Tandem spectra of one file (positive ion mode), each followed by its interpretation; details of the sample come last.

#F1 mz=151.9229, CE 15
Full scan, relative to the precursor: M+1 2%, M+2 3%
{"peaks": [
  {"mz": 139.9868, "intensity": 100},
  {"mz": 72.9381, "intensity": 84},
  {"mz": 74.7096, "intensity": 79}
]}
Reads as inorganic or metal-containing ion. A better scan would help confirm this. Confidence 0.78. It comes off at 877 s.

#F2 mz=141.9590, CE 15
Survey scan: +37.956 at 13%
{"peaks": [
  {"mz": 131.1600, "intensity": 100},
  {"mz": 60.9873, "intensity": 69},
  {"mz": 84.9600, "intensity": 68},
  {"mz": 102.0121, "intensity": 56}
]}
Reads as inorganic or metal-containing ion. A better scan would help confirm this. Confidence 0.77. It comes off at 832 s.

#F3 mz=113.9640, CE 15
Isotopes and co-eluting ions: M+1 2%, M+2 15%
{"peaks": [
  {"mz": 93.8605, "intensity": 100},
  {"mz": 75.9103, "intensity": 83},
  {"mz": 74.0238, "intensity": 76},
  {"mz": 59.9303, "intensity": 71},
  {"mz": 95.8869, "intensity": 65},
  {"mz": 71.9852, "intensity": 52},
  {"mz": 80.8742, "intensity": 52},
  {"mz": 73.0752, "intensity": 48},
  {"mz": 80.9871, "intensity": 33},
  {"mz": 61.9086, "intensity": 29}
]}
Not annotated. It comes off at 814 s.

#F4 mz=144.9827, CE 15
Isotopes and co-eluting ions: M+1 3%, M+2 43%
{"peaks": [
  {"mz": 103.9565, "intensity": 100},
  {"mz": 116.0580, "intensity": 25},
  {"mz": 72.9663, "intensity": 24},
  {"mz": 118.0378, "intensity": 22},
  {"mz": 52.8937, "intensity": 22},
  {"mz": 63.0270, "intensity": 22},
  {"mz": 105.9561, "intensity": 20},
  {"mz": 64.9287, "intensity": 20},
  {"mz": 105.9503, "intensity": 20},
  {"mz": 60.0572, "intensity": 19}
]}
Not annotated. It comes off at 797 s.

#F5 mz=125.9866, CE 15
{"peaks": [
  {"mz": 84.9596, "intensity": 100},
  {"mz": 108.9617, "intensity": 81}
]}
Reads as inorganic or metal-containing ion. A better scan would help confirm this. Confidence 0.76. The spectrum may be mixed. It comes off at 816 s.

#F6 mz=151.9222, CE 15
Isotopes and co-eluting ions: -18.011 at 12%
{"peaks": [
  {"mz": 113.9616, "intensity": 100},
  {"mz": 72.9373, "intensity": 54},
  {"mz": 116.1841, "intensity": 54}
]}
Reads as inorganic or metal-containing ion. A better scan would help confirm this. Confidence 0.75. It comes off at 885 s.

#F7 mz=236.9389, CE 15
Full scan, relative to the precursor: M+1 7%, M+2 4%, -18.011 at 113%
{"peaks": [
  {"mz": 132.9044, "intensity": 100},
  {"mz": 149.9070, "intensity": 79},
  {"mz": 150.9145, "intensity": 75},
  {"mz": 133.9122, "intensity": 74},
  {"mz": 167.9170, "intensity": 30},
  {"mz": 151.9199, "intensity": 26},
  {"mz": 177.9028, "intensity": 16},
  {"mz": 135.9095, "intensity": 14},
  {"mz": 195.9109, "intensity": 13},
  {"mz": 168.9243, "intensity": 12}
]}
Reads as inorganic or metal-containing ion. Confidence 0.80. It comes off at 841 s.

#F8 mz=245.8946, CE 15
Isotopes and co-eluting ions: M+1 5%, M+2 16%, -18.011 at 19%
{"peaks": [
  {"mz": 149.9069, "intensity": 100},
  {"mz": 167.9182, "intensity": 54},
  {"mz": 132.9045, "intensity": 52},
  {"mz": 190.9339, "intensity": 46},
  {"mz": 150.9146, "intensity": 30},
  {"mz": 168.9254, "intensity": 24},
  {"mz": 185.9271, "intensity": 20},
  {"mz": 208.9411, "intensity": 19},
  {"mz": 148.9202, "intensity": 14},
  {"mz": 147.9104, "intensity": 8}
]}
Reads as inorganic or metal-containing ion. Confidence 0.80. It comes off at 849 s.

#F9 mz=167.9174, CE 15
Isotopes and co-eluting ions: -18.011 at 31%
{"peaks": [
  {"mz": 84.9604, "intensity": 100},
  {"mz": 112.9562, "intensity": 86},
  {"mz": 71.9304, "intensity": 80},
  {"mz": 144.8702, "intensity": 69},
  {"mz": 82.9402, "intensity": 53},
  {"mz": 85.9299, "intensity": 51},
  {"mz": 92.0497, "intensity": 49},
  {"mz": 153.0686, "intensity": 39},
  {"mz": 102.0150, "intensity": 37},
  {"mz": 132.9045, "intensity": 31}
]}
Reads as inorganic or metal-containing ion. A better scan would help confirm this. Confidence 0.78. It comes off at 852 s.

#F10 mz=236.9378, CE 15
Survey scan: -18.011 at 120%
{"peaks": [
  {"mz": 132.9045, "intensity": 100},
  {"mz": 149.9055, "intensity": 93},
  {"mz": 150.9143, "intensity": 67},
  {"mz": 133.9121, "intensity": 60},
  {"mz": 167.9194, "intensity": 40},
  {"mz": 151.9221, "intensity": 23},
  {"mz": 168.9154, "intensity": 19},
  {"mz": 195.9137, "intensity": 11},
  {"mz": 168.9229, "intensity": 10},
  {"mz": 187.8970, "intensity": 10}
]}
Reads as inorganic or metal-containing ion. Confidence 0.80. It comes off at 889 s.

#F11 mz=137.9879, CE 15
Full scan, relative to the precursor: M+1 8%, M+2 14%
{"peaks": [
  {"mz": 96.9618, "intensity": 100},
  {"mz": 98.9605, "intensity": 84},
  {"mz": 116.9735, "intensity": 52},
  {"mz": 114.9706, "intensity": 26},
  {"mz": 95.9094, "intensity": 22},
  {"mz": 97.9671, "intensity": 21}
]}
Reads as inorganic or metal-containing ion. A better scan would help confirm this. Confidence 0.78. It comes off at 839 s.

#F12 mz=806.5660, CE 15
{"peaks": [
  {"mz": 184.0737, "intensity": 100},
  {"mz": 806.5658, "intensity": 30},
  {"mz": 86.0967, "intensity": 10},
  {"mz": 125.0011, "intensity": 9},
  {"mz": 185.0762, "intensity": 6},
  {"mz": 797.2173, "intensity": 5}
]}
Ion C46H81NO8P+, likely [M+H]+ of C46H80NO8P; structure open. Class: Glycerophospholipids. A better scan would help confirm this. Confidence 0.78. The spectrum may be mixed. It comes off at 807 s.
Peak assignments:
- 86.0967: C5H12N+
- 125.0011: C2H6O4P+
- 184.0737: C5H15NO4P+
- 806.5658: precursor

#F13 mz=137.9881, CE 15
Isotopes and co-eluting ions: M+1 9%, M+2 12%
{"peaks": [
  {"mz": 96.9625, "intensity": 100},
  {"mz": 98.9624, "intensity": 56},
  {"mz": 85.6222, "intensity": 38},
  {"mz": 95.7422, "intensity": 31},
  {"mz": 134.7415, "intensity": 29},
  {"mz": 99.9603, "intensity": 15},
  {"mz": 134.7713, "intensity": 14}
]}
Reads as inorganic or metal-containing ion. A better scan would help confirm this. Confidence 0.78. It comes off at 854 s.

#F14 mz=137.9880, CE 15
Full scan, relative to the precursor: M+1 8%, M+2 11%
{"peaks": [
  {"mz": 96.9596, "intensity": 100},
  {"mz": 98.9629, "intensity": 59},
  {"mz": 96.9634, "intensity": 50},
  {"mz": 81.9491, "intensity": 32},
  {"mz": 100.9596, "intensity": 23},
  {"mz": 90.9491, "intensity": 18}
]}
Reads as inorganic or metal-containing ion. Confidence 0.80. It comes off at 862 s.

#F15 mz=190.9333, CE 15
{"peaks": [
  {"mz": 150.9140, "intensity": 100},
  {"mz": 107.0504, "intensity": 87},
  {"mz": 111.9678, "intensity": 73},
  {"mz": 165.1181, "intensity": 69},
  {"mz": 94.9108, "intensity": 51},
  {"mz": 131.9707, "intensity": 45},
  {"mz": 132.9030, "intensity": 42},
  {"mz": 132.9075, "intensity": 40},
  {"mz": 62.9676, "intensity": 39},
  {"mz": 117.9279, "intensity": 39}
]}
Reads as inorganic or metal-containing ion. A better scan would help confirm this. Confidence 0.73. It comes off at 834 s.

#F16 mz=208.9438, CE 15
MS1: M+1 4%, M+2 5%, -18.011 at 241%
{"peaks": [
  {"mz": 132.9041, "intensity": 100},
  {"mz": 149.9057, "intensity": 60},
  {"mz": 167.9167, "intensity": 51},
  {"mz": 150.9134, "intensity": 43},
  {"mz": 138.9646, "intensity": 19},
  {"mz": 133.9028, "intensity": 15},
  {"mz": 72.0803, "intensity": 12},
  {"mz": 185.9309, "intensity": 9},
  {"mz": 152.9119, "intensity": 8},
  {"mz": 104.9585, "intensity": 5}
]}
Reads as inorganic or metal-containing ion. Confidence 0.80. It comes off at 891 s.

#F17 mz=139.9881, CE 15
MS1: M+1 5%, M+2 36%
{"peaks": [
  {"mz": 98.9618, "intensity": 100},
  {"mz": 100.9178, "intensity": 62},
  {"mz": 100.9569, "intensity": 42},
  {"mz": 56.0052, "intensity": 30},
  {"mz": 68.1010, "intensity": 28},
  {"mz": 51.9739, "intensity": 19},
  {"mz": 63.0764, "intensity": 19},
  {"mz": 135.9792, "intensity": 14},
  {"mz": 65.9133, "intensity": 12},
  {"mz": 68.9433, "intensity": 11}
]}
Reads as inorganic or metal-containing ion. A better scan would help confirm this. Confidence 0.78. It comes off at 810 s.

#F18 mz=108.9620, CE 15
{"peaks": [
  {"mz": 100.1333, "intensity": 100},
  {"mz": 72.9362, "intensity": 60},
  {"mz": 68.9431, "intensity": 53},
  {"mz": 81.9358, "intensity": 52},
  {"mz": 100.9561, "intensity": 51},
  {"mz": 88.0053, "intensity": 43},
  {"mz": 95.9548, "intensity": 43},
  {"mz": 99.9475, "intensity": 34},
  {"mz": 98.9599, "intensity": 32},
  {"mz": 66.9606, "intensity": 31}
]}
Reads as inorganic or metal-containing ion. A better scan would help confirm this. Confidence 0.76. The spectrum may be mixed. It comes off at 816 s.

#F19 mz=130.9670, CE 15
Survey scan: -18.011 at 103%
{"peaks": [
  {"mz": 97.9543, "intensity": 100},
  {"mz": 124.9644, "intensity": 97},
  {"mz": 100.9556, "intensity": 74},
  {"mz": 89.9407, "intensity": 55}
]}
Reads as inorganic or metal-containing ion. A better scan would help confirm this. Confidence 0.73. It comes off at 848 s.

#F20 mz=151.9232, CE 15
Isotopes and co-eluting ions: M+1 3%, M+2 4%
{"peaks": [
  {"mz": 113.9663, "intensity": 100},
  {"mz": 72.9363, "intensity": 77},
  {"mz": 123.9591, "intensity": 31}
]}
Reads as inorganic or metal-containing ion. A better scan would help confirm this. Confidence 0.78. It comes off at 892 s.

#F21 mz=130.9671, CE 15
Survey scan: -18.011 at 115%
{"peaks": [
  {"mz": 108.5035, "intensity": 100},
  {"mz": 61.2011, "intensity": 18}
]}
Reads as inorganic or metal-containing ion. A better scan would help confirm this. Confidence 0.74. It comes off at 840 s.

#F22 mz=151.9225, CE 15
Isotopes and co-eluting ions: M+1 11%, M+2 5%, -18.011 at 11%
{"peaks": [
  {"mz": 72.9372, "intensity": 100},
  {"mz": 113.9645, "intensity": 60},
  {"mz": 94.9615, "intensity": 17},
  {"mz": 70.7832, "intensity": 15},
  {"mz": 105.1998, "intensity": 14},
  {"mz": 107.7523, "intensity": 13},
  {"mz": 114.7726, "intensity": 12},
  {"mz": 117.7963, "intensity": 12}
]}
Reads as inorganic or metal-containing ion. A better scan would help confirm this. Confidence 0.78. It comes off at 844 s.

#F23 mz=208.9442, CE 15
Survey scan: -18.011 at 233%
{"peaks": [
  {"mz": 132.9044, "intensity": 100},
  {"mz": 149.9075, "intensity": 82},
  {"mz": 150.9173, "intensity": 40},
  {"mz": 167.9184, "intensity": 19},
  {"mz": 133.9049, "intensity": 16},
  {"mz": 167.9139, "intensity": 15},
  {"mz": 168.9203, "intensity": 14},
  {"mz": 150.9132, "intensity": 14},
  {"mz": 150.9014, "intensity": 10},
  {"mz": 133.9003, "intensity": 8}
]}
Reads as inorganic or metal-containing ion. Confidence 0.80. It comes off at 860 s.

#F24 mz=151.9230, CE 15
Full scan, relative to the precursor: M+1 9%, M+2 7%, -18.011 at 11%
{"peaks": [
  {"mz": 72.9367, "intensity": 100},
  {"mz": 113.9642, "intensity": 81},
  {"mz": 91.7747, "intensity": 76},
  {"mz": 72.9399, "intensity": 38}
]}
Reads as inorganic or metal-containing ion. Confidence 0.80. It comes off at 900 s.

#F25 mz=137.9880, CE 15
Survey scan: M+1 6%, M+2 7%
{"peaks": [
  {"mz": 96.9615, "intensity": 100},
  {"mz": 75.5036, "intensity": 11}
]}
Reads as inorganic or metal-containing ion. A better scan would help confirm this. Confidence 0.78. It comes off at 871 s.

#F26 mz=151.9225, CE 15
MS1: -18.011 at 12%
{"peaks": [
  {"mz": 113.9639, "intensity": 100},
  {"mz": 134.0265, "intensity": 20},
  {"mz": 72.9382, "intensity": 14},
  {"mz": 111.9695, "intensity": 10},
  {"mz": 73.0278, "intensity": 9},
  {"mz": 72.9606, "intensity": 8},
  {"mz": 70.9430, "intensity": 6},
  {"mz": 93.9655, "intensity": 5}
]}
Reads as inorganic or metal-containing ion. A better scan would help confirm this. Confidence 0.77. It comes off at 836 s.

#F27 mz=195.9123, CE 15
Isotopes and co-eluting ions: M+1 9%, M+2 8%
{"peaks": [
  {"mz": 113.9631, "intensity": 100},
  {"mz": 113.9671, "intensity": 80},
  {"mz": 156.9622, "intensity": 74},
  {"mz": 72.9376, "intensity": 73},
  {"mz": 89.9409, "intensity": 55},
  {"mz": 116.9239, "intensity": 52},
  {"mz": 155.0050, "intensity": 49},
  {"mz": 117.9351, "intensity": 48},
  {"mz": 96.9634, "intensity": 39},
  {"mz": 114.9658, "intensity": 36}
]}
Reads as inorganic or metal-containing ion. A better scan would help confirm this. Confidence 0.78. It comes off at 840 s.

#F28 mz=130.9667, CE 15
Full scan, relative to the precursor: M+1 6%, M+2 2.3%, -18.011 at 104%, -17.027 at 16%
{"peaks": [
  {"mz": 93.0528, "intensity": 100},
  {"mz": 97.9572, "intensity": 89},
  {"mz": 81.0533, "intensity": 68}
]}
Reads as inorganic or metal-containing ion. A better scan would help confirm this. Confidence 0.75. It comes off at 833 s.

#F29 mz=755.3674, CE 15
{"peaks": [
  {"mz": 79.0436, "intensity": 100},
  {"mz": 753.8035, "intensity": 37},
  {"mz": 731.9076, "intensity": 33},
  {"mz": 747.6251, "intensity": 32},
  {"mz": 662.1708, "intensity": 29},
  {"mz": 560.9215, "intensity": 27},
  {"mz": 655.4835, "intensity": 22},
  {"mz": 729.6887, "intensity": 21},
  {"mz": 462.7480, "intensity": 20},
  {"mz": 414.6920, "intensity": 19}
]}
No annotation. The spectrum may be mixed. It comes off at 815 s.

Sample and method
Mass spectrometer: Waters SYNAPT G2-S
